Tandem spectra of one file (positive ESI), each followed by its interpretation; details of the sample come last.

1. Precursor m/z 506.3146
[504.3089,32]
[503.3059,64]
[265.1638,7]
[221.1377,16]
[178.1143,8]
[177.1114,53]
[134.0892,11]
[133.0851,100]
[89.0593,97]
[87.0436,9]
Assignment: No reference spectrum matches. Formula: undetermined. Small ions: 89.0593 C4H9O2+, 87.0436 C4H7O2+. tR 182 s.

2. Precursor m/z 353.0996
[351.1616,8]
[221.1351,15]
[188.1045,42]
[177.1120,32]
[175.0936,8]
[166.0898,39]
[144.0770,47]
[133.0852,73] = C6H13O3+
[107.0706,8] = C4H11O3+
[89.0598,100] = C4H9O2+
Assignment: Ion formula probably C18H18NaO6+. tR 197 s.

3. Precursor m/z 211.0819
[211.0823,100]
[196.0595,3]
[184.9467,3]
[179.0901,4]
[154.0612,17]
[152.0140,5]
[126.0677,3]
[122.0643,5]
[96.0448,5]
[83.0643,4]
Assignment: C8H11N4O3+; most likely C8H10N4O3 as [M+H]+. No structure assigned. tR 146 s.

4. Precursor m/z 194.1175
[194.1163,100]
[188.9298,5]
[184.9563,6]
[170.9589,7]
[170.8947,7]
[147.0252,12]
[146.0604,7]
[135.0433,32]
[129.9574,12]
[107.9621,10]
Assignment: C11H16NO2+; most likely C11H15NO2 as [M+H]+. No structure assigned. tR 125 s.

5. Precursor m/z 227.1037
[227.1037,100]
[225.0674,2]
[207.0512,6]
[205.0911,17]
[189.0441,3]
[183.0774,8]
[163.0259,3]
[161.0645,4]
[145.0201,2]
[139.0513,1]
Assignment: Ion formula probably C13H16NaO2+. Another ion of the same compound would help confirm this. tR 172 s.

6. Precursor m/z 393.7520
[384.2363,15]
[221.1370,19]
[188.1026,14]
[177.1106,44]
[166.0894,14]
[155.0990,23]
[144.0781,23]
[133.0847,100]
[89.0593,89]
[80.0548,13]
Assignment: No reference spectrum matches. Formula: undetermined. Small ions: 89.0593 C4H9O2+. tR 206 s.

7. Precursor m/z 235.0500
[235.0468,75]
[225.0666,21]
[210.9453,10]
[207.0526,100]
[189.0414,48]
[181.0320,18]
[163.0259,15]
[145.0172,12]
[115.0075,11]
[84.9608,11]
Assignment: Likely metal adduct ion. tR 65 s.

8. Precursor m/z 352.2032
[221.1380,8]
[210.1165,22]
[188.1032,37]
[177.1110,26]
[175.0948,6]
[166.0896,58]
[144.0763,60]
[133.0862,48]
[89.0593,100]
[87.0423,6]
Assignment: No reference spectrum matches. Formula: undetermined. Small ions: 133.0862 C6H13O3+, 89.0593 C4H9O2+. tR 198 s.

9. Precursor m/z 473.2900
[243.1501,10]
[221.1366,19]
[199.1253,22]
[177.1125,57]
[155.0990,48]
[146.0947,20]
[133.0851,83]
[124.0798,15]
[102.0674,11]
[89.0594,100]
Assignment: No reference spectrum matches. Formula: undetermined. Small ions: 89.0594 C4H9O2+. tR 216 s.

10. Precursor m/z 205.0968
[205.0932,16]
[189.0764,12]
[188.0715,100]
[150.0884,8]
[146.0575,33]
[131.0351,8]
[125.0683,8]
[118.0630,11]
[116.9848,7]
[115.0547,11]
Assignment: Ion formula C11H13N2O2+; adduct and structure open. This scan alone may not settle the call. tR 138 s.

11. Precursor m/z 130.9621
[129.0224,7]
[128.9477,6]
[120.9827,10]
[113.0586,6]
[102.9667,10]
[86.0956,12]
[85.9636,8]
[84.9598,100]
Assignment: Likely inorganic or metal-containing ion. tR 50 s.

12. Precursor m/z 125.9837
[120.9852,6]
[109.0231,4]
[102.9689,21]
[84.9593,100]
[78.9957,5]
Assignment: Probably not a sample metabolite as such: calcium adduct ion, CaC3H4NO2+. tR 108 s.

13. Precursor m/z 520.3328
[520.3318,75] = C22H50NO12+ precursor
[505.3170,6]
[504.3077,18]
[503.3073,100] = C22H47O12+ loss of NH3
[265.1685,8]
[221.1373,6] = C10H21O5+ (piece *CCOCCOCCOCCOCCO)
[177.1115,30] = C8H17O4+ (piece *CCOCCOCCOCCO)
[133.0850,46] = C6H13O3+ (piece *CCOCCOCCO)
[103.0383,13] = C4H7O3+
[89.0594,45] = C4H9O2+ (piece *CCOCCO)
Assignment: Likely undecaethylene glycol, OCCOCCOCCOCCOCCOCCOCCOCCOCCOCCOCCO (C22H46O12, [M+NH4]+). tR 184 s.
Structure candidates for C22H46O12 [M+NH4]+, most likely first: undecaethylene glycol, OCCOCCOCCOCCOCCOCCOCCOCCOCCOCCOCCO (85%); something else (15%)

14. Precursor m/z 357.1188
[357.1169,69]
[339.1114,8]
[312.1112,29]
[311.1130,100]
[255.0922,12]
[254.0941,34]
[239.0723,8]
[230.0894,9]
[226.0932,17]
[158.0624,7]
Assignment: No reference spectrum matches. Formula: undetermined. Neutral losses: CH2O2 to 311.1130. tR 188 s.

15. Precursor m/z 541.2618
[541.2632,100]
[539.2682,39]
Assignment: Ion formula probably C22H46KO12+. Another ion of the same compound would help confirm this. tR 182 s.

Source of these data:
Organism or sample type: Homo sapiens
Acquired on: maXis impact HD
Extract: 90% ethanol-water
Material: stool (fecal swab)
Method: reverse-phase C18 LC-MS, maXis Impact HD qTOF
Project: American Gut Phase 1 - Metabolomics
Tags: human, stool, fecal, metabolome
Accession: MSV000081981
